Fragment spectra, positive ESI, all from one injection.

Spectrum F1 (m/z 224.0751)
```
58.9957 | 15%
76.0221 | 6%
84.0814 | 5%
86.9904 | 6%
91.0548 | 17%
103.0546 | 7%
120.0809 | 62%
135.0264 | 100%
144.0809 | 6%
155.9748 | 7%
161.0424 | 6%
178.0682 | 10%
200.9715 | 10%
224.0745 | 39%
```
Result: Peaks explained: 135.0264 C8H7S+, 120.0809 C8H10N+, 91.0548 C7H7+, 58.9957 C2H3S+. Likely formula C11H13NO2S ([M+H]+, ion C11H14NO2S+). Class: Carboxylic acids and derivatives. RT 2.3 min.
Possible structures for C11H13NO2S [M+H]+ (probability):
2-(4-methylphenyl)-1,3-thiazolidine-4-carboxylic acid, Cc1ccc(C2NC(C(=O)O)CS2)cc1, p=0.20
2-benzyl-1,3-thiazolidine-4-carboxylic acid, O=C(O)C1CSC(Cc2ccccc2)N1, p=0.06
not listed, p=0.74

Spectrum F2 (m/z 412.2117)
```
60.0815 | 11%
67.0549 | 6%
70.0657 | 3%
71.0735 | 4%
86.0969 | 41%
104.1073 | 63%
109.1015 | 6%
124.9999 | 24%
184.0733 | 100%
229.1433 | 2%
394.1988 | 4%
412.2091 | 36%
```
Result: Assigned ions: 184.0733 C5H15NO4P+, 104.1073 C5H14NO+, 86.0969 C5H12N+. A weak lead: LPC 9:1;O, C17H34NO8P, [M+H]+. RT 2.3 min.

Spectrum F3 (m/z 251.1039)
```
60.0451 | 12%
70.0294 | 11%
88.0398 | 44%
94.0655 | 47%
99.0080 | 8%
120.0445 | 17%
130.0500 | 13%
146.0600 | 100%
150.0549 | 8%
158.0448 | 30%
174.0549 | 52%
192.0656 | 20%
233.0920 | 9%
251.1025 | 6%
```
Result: Assigned ions: 192.0656 C10H10NO3+, 174.0549 C10H8NO2+, 158.0448 C6H8NO4+, 146.0600 C9H8NO+, 94.0655 C6H8N+, 88.0398 C3H6NO2+. Likely 2-acetamido-4-(2-aminophenyl)-4-oxobutanoic acid, CC(=O)NC(CC(=O)c1ccccc1N)C(=O)O (C12H14N2O4, [M+H]+). RT 2.3 min.
Possible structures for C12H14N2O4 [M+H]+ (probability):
2-acetamido-4-(2-aminophenyl)-4-oxobutanoic acid, CC(=O)NC(CC(=O)c1ccccc1N)C(=O)O, p=0.88
not listed, p=0.12

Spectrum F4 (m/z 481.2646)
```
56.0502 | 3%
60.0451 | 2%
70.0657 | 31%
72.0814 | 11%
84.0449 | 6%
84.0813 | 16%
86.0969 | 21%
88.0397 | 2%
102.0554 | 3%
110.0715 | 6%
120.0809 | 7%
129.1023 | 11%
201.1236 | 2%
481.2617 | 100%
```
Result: Low-mass fragments fit 120.0809 C8H10N+, 102.0554 C4H8NO2+, 86.0969 C5H12N+, 84.0813 C5H10N+, 84.0449 C4H6NO+, 72.0814 C4H10N+, 70.0657 C4H8N+, 56.0502 C3H6N+. Formula candidates: C23H37N4O7+, score 0.15. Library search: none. RT 2.3 min.

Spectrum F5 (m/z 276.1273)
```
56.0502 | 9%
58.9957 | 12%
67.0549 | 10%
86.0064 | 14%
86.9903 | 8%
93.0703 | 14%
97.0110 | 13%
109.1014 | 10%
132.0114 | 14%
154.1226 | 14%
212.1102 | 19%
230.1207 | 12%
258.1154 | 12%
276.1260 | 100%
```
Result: Main product ions: 212.1102 C11H18NOS+, 154.1226 C9H16NO+. [M+H]+ of C12H21NO4S; best candidate, uncertain: 2-(7-carboxyheptyl)-1,3-thiazolidine-4-carboxylic acid, O=C(O)CCCCCCCC1NC(C(=O)O)CS1. RT 2.3 min.
Possible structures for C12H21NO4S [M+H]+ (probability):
2-(7-carboxyheptyl)-1,3-thiazolidine-4-carboxylic acid, O=C(O)CCCCCCCC1NC(C(=O)O)CS1, p=0.68
not listed, p=0.32

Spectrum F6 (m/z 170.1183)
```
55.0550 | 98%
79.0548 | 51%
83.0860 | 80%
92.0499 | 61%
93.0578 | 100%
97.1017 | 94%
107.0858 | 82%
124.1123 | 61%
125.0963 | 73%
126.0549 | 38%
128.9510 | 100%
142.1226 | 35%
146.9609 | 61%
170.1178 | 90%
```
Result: Precursor loses CH2O2 to 124.1123, C3H9NO2 to 79.0548. The ion is C9H16NO2+. RT 2.3 min.

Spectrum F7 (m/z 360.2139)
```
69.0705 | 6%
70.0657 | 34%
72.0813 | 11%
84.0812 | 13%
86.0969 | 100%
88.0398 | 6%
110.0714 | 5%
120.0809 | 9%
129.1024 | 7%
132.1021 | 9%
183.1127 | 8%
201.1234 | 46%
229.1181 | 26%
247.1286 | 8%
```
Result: Peaks explained: 201.1234 C9H17N2O3+, 86.0969 C5H12N+. Tentatively Leu-Asp-Ile, CCC(C)C(NC(=O)C(CC(=O)O)NC(=O)C(N)CC(C)C)C(=O)O or a related isomer (C16H29N3O6, [M+H]+). RT 2.3 min.
Possible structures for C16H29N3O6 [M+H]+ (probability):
Ile-Asp-Ile, CCC(C)C(N)C(=O)NC(CC(=O)O)C(=O)NC(C(=O)O)C(C)CC, p=0.13
Leu-Asp-Ile, CCC(C)C(NC(=O)C(CC(=O)O)NC(=O)C(N)CC(C)C)C(=O)O, p=0.08
Ile-Asp-Leu, CCC(C)C(N)C(=O)NC(CC(=O)O)C(=O)NC(CC(C)C)C(=O)O, p=0.06
Leu-Asp-Leu, CC(C)CC(N)C(=O)NC(CC(=O)O)C(=O)NC(CC(C)C)C(=O)O, p=0.06
not listed, p=0.67

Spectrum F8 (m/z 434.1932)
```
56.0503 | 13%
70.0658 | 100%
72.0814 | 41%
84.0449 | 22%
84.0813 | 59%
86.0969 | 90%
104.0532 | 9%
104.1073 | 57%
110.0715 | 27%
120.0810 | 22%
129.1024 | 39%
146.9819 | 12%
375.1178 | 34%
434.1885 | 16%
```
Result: Likely formula C18H31N3O7S ([M+H]+, ion C18H32N3O7S+). A better scan would help confirm this. RT 2.3 min.
Possible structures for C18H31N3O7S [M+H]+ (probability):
CCCCCC(CC=O)SCC(NC(=O)CCC(N)C(=O)O)C(=O)NCC(=O)O, p=0.31
not listed, p=0.69

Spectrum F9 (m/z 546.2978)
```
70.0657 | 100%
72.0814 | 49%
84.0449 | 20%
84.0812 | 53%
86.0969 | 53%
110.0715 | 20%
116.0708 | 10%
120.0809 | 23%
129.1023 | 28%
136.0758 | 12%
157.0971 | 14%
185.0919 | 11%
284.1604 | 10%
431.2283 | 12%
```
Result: Low-mass fragments fit 120.0809 C8H10N+, 116.0708 C5H10NO2+, 110.0715 C5H8N3+, 86.0969 C5H12N+, 84.0812 C5H10N+, 84.0449 C4H6NO+, 72.0814 C4H10N+, 70.0657 C4H8N+. Formula: undetermined. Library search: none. RT 2.3 min.

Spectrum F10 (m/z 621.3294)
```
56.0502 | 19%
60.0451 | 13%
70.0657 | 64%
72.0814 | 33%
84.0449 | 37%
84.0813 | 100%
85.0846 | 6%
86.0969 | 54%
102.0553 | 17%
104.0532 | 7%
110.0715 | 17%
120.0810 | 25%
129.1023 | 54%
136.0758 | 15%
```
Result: Low-mass fragments fit 120.0810 C8H10N+, 102.0553 C4H8NO2+, 86.0969 C5H12N+, 84.0813 C5H10N+, 84.0449 C4H6NO+, 72.0814 C4H10N+, 70.0657 C4H8N+, 56.0502 C3H6N+. Formula: undetermined. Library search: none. RT 2.3 min.

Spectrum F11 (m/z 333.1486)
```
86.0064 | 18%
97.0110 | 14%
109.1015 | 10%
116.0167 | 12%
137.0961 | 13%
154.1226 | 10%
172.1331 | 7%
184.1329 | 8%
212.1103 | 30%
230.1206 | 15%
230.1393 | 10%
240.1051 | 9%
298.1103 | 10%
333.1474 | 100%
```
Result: Fragment formulas: 230.1206 C11H20NO2S+, 212.1103 C11H18NOS+, 137.0961 C9H13O+, 116.0167 C4H6NOS+, 97.0110 C5H5S+, 86.0064 C3H4NS+. Likely formula C14H24N2O5S ([M+H]+, ion C14H25N2O5S+). Class: Carboxylic acids and derivatives. RT 2.3 min.
Possible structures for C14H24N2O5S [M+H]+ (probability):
O=C(O)CCCCCCCC1NC(C(=O)NCC(=O)O)CS1 (in silico), p=0.17
not listed, p=0.83

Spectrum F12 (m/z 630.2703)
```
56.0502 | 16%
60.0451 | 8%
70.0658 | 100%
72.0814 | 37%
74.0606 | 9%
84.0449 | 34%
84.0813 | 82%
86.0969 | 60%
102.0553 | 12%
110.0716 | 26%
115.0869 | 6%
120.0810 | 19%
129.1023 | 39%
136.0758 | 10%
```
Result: Low-mass fragments fit 120.0810 C8H10N+, 102.0553 C4H8NO2+, 86.0969 C5H12N+, 84.0813 C5H10N+, 84.0449 C4H6NO+, 72.0814 C4H10N+, 70.0658 C4H8N+, 56.0502 C3H6N+. Formula candidates: C24H44N3O16+, score 0.42. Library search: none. RT 2.3 min.

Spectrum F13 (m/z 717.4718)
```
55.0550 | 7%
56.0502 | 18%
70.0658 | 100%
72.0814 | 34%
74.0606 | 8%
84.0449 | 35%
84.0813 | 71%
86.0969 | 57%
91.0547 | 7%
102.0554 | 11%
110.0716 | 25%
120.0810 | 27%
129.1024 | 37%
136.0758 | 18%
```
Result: Low-mass fragments fit 120.0810 C8H10N+, 102.0554 C4H8NO2+, 86.0969 C5H12N+, 84.0813 C5H10N+, 84.0449 C4H6NO+, 72.0814 C4H10N+, 70.0658 C4H8N+, 56.0502 C3H6N+. Formula: undetermined. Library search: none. RT 2.4 min.

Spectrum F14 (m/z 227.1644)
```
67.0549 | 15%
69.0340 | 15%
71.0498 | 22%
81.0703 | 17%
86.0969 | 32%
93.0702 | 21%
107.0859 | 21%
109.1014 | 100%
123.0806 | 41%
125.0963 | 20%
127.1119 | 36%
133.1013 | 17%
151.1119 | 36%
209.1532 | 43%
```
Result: Low-mass fragments fit 109.1014 C8H13+, 107.0859 C8H11+, 93.0702 C7H9+, 81.0703 C6H9+, 71.0498 C4H7O+, 69.0340 C4H5O+, 67.0549 C5H7+. Formula: undetermined. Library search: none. RT 2.4 min.

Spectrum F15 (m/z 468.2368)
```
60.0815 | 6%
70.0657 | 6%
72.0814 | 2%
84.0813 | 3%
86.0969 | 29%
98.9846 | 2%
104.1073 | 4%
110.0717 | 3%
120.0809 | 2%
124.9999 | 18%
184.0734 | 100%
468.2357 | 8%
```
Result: Fragments: 184.0734 C5H15NO4P+, 86.0969 C5H12N+. A weak lead: LPC 12:2;O2, C20H38NO9P, [M+H]+. RT 2.4 min.

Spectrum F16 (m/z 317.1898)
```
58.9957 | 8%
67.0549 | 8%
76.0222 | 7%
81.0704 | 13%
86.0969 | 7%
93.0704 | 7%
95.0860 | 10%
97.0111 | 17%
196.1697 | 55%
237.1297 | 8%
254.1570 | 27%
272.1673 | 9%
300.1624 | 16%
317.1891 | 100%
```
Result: Fragments: 254.1570 C14H24NOS+, 196.1697 C12H22NO+, 97.0111 C5H5S+. Best ion formula, uncertain: C15H29N2O3S+. RT 2.4 min.

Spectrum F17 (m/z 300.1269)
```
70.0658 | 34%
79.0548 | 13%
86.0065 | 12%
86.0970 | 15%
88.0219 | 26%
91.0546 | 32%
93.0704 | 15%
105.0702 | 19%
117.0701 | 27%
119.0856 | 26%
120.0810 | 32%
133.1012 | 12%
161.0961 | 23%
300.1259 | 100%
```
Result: Formula candidates: C14H22NO4S+, score 0.74. Top candidate: [M+H]+ of C14H21NO4S. If C14H22NO4S+: fragment formulas: 120.0810 C8H10N+, 70.0658 C4H8N+. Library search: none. RT 2.4 min.

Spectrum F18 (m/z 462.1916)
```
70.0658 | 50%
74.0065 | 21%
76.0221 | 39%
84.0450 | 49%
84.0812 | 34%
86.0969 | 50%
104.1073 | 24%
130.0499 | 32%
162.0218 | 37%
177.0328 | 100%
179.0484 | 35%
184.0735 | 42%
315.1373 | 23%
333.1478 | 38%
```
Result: Low-mass fragments fit 130.0499 C5H8NO3+, 104.1073 C5H14NO+, 86.0969 C5H12N+, 84.0812 C5H10N+, 84.0450 C4H6NO+, 70.0658 C4H8N+. Formula candidates: C19H32N3O8S+, score 0.15. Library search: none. RT 2.4 min.

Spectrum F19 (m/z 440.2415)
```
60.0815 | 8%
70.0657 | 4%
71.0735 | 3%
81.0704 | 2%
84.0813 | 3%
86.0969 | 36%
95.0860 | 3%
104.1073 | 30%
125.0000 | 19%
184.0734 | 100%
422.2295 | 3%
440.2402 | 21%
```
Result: A weak lead: PC 11:0, C19H38NO8P, [M+H]+. RT 2.4 min.

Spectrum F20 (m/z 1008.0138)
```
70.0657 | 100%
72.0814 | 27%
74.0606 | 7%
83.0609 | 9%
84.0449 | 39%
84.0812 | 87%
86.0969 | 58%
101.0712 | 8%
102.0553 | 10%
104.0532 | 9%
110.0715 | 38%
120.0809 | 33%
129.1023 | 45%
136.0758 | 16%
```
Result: Low-mass fragments fit 120.0809 C8H10N+, 110.0715 C5H8N3+, 102.0553 C4H8NO2+, 86.0969 C5H12N+, 84.0812 C5H10N+, 84.0449 C4H6NO+, 72.0814 C4H10N+, 70.0657 C4H8N+. Formula: undetermined. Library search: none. RT 2.4 min.

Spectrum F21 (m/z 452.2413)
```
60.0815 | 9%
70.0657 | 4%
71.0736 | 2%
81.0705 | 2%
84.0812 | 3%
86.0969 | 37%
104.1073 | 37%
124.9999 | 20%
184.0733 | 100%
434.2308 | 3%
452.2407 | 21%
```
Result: Fragments: 184.0733 C5H15NO4P+, 86.0969 C5H12N+. Likely formula C20H38NO8P ([M+H]+, ion C20H39NO8P+). RT 2.4 min.

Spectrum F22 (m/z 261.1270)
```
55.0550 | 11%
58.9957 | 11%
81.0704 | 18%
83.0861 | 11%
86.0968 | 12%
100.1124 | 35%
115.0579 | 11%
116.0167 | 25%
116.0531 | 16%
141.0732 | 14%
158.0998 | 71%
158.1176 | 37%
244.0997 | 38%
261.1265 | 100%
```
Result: Tentatively 2-[(2-pentyl-1,3-thiazolidine-4-carbonyl)amino]acetic acid, CCCCCC1NC(C(=O)NCC(=O)O)CS1 or a related isomer (C11H20N2O3S, [M+H]+). RT 2.4 min.
Possible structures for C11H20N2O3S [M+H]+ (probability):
2-[(2-pentyl-1,3-thiazolidine-4-carbonyl)amino]acetic acid, CCCCCC1NC(C(=O)NCC(=O)O)CS1, p=0.65
not listed, p=0.35

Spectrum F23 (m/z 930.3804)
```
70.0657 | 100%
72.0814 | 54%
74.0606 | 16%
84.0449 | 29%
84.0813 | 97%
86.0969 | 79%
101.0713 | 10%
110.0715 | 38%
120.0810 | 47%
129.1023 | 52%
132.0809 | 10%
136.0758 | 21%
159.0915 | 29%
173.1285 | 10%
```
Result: Low-mass fragments fit 159.0915 C10H11N2+, 120.0810 C8H10N+, 86.0969 C5H12N+, 84.0813 C5H10N+, 84.0449 C4H6NO+, 74.0606 C3H8NO+, 72.0814 C4H10N+, 70.0657 C4H8N+. Formula: undetermined. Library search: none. RT 2.4 min.

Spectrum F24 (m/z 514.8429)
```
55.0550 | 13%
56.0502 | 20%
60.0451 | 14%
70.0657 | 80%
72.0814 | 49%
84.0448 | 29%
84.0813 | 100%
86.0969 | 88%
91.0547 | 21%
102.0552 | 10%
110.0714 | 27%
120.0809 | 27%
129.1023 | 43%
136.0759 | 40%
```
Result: Low-mass fragments fit 120.0809 C8H10N+, 110.0714 C5H8N3+, 91.0547 C7H7+, 86.0969 C5H12N+, 84.0813 C5H10N+, 84.0448 C4H6NO+, 72.0814 C4H10N+, 70.0657 C4H8N+. Formula: undetermined. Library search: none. RT 2.4 min.

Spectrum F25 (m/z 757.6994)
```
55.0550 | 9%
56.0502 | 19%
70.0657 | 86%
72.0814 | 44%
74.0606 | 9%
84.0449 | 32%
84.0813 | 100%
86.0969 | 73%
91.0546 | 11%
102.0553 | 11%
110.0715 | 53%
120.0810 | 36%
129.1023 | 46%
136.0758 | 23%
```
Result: Low-mass fragments fit 120.0810 C8H10N+, 102.0553 C4H8NO2+, 86.0969 C5H12N+, 84.0813 C5H10N+, 84.0449 C4H6NO+, 72.0814 C4H10N+, 70.0657 C4H8N+, 56.0502 C3H6N+. Formula candidates: C45H93N2O6+, score 0.14. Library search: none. RT 2.4 min.

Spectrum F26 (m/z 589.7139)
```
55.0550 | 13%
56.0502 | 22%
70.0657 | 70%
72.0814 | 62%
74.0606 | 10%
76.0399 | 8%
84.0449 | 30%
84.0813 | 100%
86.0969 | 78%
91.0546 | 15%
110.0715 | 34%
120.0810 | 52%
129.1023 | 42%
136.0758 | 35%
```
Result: Low-mass fragments fit 120.0810 C8H10N+, 91.0546 C7H7+, 86.0969 C5H12N+, 84.0813 C5H10N+, 84.0449 C4H6NO+, 72.0814 C4H10N+, 70.0657 C4H8N+, 56.0502 C3H6N+. Formula: undetermined. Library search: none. RT 2.4 min.

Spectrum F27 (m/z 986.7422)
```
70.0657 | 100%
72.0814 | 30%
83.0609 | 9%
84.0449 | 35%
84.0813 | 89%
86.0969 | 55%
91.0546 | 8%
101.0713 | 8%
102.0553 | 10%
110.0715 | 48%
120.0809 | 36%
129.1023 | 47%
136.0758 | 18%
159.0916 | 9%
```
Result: Low-mass fragments fit 120.0809 C8H10N+, 110.0715 C5H8N3+, 102.0553 C4H8NO2+, 86.0969 C5H12N+, 84.0813 C5H10N+, 84.0449 C4H6NO+, 72.0814 C4H10N+, 70.0657 C4H8N+. Formula: undetermined. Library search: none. RT 2.4 min.

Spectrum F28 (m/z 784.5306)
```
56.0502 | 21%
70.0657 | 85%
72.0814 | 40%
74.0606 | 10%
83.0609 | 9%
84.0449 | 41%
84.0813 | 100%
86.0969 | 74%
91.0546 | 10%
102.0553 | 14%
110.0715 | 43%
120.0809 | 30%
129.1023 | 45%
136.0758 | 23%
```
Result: Low-mass fragments fit 120.0809 C8H10N+, 110.0715 C5H8N3+, 86.0969 C5H12N+, 84.0813 C5H10N+, 84.0449 C4H6NO+, 72.0814 C4H10N+, 70.0657 C4H8N+, 56.0502 C3H6N+. Formula: undetermined. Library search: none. RT 2.4 min.

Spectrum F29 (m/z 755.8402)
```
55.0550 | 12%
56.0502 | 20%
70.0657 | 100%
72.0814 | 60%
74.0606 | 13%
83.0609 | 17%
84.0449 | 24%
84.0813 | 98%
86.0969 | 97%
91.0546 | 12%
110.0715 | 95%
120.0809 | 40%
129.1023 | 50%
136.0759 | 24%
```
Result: Low-mass fragments fit 120.0809 C8H10N+, 110.0715 C5H8N3+, 86.0969 C5H12N+, 84.0813 C5H10N+, 84.0449 C4H6NO+, 72.0814 C4H10N+, 70.0657 C4H8N+, 56.0502 C3H6N+. Formula: undetermined. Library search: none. RT 2.4 min.

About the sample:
Organism: Golden Syrian hamster
Acquired on: Q Exactive Plus
Sample: treatment: antibiotics; method: C8 column, positive mode, Q Exactive Plus; health: infected with Leishmania donovani; material: gut
Title: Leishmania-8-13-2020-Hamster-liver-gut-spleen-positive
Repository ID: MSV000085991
